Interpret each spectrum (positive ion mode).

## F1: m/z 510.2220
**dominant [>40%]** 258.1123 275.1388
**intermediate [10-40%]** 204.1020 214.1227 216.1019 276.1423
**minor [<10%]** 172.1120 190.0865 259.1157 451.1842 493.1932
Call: Tentatively CC(Cc1cc2c(c(C(N)=O)c1)N(CCC(=O)O)CC2)NCCOc1ccccc1OCC(F)(F)F (C25H30F3N3O5, [M+H]+). Class: Indoles and derivatives. Estimated probability 0.62. Observed at 3.2 min.
Structure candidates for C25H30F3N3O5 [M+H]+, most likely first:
62% CC(Cc1cc2c(c(C(N)=O)c1)N(CCC(=O)O)CC2)NCCOc1ccccc1OCC(F)(F)F
38% not listed
Assigned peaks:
172.1120 C12H14N+
190.0865 C11H12NO2+
204.1020 C12H14NO2+
214.1227 C14H16NO+
216.1019 C13H14NO2+
258.1123 C15H16NO3+
275.1388 C15H19N2O3+
493.1932 C25H28F3N2O5+ (loss of NH3)

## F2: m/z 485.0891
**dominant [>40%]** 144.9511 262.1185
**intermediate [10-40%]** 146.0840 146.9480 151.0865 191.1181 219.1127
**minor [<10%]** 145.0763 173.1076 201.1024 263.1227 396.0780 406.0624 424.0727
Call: Tentatively O=C(O)C(=O)N(CCO)c1ccc(N2CC(CNC(=O)c3ccc(Cl)s3)OC2=O)cc1 (C19H18ClN3O7S, [M+NH4]+). Estimated probability 0.62. Observed at 3.1 min.
Structure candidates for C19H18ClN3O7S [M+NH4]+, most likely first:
62% O=C(O)C(=O)N(CCO)c1ccc(N2CC(CNC(=O)c3ccc(Cl)s3)OC2=O)cc1
38% not listed
Assigned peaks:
144.9511 C5H2ClOS+
145.0763 C9H9N2+
146.0840 C9H10N2+•
146.9480 C4ClO4+
151.0865 C8H11N2O+
173.1076 C11H13N2+
191.1181 C11H15N2O+
201.1024 C12H13N2O+
219.1127 C12H15N2O2+
262.1185 C13H16N3O3+
396.0780 C17H19ClN3O4S+ (loss of C2H3NO3)
406.0624 C18H17ClN3O4S+ (loss of CH5NO3)
424.0727 C18H19ClN3O5S+ (loss of CH3NO2)

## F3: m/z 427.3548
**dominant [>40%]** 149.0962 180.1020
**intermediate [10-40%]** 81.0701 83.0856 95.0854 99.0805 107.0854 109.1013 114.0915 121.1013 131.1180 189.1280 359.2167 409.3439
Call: Neutral losses: H2O to 409.3439. By mass alone: 149.0962 C10H13O+, 131.1180 C6H15N2O+, 121.1013 C9H13+, 114.0915 C6H12NO+, 109.1013 C8H13+, 107.0854 C8H11+, 99.0805 C6H11O+, 95.0854 C7H11+, 83.0856 C6H11+, 81.0701 C6H9+. Formula: undetermined. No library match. Observed at 4.8 min.

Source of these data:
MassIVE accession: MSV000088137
